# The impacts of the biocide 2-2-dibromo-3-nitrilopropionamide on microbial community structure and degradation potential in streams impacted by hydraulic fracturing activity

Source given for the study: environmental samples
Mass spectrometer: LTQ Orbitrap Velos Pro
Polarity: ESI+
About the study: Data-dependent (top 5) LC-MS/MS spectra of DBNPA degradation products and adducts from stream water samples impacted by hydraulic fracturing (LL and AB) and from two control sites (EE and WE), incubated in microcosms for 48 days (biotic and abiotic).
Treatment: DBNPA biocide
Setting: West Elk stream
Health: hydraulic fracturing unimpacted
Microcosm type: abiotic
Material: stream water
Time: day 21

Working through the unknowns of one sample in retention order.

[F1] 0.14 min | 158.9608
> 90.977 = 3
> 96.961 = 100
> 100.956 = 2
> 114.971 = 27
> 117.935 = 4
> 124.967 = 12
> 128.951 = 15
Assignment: Reads as inorganic or metal-containing ion. (p = 0.80)

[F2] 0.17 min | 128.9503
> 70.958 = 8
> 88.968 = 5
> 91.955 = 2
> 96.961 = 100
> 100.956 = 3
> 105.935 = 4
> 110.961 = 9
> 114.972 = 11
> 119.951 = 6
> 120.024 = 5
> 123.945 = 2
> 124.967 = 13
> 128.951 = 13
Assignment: Reads as inorganic or metal-containing ion. (p = 0.80)

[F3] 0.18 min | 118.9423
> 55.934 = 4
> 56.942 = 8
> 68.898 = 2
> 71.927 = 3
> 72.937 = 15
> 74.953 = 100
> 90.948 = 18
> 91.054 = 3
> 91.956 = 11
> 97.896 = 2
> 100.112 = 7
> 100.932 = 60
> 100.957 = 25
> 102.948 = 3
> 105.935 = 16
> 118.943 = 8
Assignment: Reads as inorganic or metal-containing ion. (p = 0.80)

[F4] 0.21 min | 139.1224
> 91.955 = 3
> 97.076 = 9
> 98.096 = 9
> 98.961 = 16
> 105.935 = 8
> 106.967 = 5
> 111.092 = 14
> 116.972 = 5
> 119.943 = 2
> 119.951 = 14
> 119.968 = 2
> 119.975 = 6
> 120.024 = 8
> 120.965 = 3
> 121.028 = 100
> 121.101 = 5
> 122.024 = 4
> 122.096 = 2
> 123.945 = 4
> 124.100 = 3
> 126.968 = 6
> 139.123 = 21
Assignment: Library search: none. No formula scored well. Small ions: 111.092 C6H11N2+, 98.096 C6H12N+, 97.076 C5H9N2+.

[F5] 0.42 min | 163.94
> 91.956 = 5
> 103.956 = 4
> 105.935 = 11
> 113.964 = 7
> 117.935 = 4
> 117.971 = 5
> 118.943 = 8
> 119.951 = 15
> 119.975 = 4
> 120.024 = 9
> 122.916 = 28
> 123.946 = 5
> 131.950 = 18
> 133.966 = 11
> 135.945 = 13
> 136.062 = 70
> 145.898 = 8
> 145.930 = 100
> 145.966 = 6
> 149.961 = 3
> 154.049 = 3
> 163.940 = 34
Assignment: Reads as inorganic or metal-containing ion. (p = 0.80)

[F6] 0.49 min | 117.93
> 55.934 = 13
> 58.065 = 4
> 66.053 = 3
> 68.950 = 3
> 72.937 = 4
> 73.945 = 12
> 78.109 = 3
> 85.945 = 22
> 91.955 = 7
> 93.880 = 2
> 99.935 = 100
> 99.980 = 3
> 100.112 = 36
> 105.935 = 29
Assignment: Reads as inorganic or metal-containing ion. (p = 0.80)

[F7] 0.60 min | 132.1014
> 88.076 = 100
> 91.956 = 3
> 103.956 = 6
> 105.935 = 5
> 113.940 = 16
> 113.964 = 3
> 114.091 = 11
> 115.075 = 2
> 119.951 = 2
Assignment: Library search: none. No formula scored well. Small ions: 88.076 C4H10NO+.

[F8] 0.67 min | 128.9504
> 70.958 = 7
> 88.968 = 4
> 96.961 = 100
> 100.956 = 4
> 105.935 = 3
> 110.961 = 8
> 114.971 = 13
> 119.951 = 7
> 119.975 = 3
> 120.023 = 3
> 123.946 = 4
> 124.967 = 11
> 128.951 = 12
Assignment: Reads as inorganic or metal-containing ion. (p = 0.80)

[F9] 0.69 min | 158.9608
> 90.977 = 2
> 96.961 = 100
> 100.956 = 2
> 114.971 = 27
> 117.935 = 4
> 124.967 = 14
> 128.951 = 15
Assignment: Reads as inorganic or metal-containing ion. (p = 0.80)

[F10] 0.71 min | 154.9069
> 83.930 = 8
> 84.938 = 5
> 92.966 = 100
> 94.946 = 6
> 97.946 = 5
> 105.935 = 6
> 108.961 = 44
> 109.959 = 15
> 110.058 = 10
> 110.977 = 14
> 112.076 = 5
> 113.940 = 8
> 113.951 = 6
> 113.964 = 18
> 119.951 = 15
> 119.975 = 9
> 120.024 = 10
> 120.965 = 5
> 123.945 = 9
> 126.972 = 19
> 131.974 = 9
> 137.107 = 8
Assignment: Reads as inorganic or metal-containing ion. (p = 0.80)

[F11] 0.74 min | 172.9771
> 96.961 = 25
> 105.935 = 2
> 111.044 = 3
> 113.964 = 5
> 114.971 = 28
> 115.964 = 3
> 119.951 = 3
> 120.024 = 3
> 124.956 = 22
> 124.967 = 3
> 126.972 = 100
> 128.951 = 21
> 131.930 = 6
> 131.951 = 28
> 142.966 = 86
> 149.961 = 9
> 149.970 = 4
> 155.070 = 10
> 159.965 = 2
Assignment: Reads as inorganic or metal-containing ion. (p = 0.80)

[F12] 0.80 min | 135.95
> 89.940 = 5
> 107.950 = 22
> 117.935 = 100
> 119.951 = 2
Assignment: Reads as inorganic or metal-containing ion. (p = 0.80)

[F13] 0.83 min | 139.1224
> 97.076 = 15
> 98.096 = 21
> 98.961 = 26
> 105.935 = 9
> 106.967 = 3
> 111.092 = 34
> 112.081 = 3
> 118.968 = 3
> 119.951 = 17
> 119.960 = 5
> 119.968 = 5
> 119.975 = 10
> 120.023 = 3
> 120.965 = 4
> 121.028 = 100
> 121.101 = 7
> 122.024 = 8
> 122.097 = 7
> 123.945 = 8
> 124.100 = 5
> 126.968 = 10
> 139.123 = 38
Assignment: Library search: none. No formula scored well. Small ions: 122.097 C8H12N+, 111.092 C6H11N2+, 98.096 C6H12N+, 97.076 C5H9N2+.

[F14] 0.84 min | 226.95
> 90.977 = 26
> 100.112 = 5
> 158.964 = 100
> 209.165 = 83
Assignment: Reads as inorganic or metal-containing ion. (p = 0.80)

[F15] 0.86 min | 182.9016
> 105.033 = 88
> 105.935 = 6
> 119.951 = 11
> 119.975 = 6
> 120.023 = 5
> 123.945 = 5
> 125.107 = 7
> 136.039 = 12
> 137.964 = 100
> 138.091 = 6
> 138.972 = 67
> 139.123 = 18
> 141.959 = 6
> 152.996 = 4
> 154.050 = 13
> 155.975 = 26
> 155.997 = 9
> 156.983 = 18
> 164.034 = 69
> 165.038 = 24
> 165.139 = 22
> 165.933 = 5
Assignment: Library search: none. No formula scored well.

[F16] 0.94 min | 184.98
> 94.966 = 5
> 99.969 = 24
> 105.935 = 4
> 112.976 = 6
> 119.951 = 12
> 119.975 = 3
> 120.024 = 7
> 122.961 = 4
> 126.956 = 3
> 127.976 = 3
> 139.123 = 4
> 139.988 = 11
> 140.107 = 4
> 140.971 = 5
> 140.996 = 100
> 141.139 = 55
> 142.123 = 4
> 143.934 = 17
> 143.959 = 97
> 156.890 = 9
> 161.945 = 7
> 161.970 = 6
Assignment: Reads as inorganic or metal-containing ion. (p = 0.80)

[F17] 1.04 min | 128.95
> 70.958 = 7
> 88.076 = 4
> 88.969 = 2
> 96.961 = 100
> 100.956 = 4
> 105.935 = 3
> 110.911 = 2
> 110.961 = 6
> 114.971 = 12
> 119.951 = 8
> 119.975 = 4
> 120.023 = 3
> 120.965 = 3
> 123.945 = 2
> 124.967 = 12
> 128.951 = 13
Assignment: Reads as inorganic or metal-containing ion. (p = 0.80)

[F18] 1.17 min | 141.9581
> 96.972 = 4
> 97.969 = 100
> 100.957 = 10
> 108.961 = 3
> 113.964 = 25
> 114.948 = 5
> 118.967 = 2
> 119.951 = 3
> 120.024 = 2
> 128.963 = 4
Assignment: Reads as inorganic or metal-containing ion. (p = 0.80)

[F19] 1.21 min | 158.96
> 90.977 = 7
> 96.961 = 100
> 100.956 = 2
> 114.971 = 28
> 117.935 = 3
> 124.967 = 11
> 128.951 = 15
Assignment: Reads as inorganic or metal-containing ion. (p = 0.80)

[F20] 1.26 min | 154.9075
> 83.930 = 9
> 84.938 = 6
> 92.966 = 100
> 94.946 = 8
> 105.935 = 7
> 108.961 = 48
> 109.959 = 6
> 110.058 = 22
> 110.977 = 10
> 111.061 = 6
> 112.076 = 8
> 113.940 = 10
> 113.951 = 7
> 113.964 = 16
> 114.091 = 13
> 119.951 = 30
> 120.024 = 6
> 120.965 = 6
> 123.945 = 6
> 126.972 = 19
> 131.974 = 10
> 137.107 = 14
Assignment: Reads as inorganic or metal-containing ion. (p = 0.80)

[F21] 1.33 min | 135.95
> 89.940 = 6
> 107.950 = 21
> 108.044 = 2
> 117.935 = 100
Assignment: Reads as inorganic or metal-containing ion. (p = 0.80)

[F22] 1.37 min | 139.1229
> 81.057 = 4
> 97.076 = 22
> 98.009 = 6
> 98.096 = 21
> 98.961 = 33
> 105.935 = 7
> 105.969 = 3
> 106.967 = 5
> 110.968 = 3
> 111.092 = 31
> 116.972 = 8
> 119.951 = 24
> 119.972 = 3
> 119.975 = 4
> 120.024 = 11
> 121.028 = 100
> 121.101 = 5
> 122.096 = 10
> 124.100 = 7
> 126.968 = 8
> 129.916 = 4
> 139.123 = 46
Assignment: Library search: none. No formula scored well. Small ions: 122.096 C8H12N+, 111.092 C6H11N2+, 98.096 C6H12N+, 97.076 C5H9N2+.
